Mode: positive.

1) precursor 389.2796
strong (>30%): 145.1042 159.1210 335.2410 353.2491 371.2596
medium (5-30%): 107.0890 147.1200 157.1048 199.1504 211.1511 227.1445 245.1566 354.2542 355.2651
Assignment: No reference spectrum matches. No formula scored well. Eluted at 4.9 min.

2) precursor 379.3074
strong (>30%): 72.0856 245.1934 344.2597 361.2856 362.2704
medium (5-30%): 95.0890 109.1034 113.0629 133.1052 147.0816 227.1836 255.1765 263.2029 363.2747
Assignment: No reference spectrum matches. No formula scored well. Eluted at 5.0 min.

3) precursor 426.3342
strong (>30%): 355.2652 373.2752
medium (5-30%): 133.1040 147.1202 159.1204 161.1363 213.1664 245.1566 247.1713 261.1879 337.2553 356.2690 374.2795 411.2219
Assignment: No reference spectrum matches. Ranked ion formulas (unconfirmed): C23H44N3O4+, score 0.12. Eluted at 5.4 min.

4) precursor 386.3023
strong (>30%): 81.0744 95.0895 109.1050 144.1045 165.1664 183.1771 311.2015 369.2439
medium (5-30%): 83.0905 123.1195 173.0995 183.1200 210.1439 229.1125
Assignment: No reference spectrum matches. No formula scored well. Eluted at 5.5 min.

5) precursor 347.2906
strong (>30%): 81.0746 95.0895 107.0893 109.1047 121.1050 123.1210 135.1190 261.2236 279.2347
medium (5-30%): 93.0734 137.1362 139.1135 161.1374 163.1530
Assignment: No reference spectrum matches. No formula scored well. Fragments with one fitting formula: 135.1190 C10H15+. Eluted at 5.5 min.

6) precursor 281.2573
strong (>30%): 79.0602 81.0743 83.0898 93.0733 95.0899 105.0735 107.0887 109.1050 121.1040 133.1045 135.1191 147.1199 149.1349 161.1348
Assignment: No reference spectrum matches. No formula scored well. Eluted at 5.6 min.

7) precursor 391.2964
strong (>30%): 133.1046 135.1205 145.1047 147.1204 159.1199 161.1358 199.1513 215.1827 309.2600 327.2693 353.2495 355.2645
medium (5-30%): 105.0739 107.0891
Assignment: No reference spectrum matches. No formula scored well. Eluted at 5.7 min.

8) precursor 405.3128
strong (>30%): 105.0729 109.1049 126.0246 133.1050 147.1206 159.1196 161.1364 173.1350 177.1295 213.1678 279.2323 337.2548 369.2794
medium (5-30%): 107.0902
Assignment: Ion formula probably C27H42NaO+. Another ion of the same compound would help confirm this. Some main peaks are unassigned, so the spectrum may be mixed. Eluted at 6.0 min.

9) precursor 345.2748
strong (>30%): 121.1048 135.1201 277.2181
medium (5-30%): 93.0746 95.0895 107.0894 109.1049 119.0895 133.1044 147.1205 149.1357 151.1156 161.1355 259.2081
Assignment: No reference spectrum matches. No formula scored well. Eluted at 6.2 min.

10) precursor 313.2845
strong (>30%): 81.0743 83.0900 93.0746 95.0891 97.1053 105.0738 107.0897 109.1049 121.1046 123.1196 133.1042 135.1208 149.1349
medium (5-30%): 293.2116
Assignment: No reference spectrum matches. No formula scored well. Eluted at 6.4 min.

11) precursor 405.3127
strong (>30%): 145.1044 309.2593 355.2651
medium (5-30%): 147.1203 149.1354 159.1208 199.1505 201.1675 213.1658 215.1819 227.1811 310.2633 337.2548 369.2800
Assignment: Ion formula probably C27H42NaO+. Another ion of the same compound would help confirm this. Some main peaks are unassigned, so the spectrum may be mixed. Eluted at 6.8 min.

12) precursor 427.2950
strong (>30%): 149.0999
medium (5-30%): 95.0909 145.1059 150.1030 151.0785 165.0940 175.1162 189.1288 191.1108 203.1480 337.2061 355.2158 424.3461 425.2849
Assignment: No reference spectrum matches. No formula scored well. Eluted at 6.8 min.

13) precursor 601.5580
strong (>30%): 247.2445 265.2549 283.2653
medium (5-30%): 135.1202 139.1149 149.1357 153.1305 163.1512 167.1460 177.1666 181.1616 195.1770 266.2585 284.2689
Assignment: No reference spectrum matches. Ranked ion formulas (unconfirmed): C40H73O3+, score 0.56. Top candidate: [M+H]+ of C40H72O3. Eluted at 7.3 min.

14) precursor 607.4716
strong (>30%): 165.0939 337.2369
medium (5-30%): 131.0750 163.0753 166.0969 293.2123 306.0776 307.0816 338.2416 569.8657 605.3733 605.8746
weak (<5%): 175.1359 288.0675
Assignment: Ion formula probably C38H64NaO4+. Another ion of the same compound would help confirm this. Eluted at 7.5 min.

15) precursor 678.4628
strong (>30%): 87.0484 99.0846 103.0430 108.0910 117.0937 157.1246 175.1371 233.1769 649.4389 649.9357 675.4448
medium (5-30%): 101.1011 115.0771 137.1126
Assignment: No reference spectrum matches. No formula scored well. Fragments with one fitting formula: 157.1246 C9H17O2+, 115.0771 C6H11O2+. Eluted at 7.9 min.

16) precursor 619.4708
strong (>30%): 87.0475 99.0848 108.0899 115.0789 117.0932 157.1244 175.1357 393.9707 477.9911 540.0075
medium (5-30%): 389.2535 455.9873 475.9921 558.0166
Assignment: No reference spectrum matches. No formula scored well. Fragments with one fitting formula: 157.1244 C9H17O2+, 117.0932 C6H13O2+. Eluted at 8.6 min.

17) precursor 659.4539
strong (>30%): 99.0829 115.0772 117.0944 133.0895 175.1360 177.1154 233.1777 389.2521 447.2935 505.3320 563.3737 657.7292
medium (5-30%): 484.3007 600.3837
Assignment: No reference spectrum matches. No formula scored well. Losses from the precursor: C3H9N to 600.3837. Fragments with one fitting formula: 115.0772 C6H11O2+. Eluted at 9.0 min.

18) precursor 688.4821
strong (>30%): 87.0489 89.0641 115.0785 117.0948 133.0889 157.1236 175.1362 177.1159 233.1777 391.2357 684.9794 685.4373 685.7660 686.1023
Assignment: Ion formula probably C33H70NO13+. This spectrum alone may not be enough to confirm it. Eluted at 9.5 min.

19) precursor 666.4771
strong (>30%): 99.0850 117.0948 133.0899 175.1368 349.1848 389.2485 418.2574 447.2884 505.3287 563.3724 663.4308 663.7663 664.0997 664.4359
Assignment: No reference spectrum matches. No formula scored well. Eluted at 9.6 min.

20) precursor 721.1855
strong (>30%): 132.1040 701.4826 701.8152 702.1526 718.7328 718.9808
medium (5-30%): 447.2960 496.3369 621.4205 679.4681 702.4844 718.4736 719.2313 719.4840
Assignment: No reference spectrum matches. No formula scored well. Fragments with one fitting formula: 132.1040 C6H14NO2+. Eluted at 11.3 min.

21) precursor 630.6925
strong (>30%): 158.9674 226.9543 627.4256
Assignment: Likely inorganic or metal-containing ion. A better scan would help confirm this. Eluted at 11.5 min.

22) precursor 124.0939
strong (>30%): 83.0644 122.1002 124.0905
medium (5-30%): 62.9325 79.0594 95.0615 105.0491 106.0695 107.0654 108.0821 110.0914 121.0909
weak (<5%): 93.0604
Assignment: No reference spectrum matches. No formula scored well. Eluted at 12.1 min.

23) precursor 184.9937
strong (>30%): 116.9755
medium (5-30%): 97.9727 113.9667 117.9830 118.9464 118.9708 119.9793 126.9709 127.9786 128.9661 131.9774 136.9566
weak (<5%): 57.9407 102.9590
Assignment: Likely inorganic or metal-containing ion. Eluted at 12.3 min.

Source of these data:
Organism or sample type: Mus musculus
MS platform: impact
Preparation in this study: Frozen fecal pellets extracted with 50% methanol; reverse-phase C18 LC-MS on a Bruker maXis Impact QTOF, ESI positive mode.
Sample metadata: extract: 50% methanol; treatment: Trypanosoma cruzi infection (CL+Luc); method: LC-MS C18 positive ESI, maXis Impact; material: feces; health: Chagas disease (infected); latitude and longitude as deposited: 32.84 N, 117.26 W; time: day 35 post-infection; infection phase: post
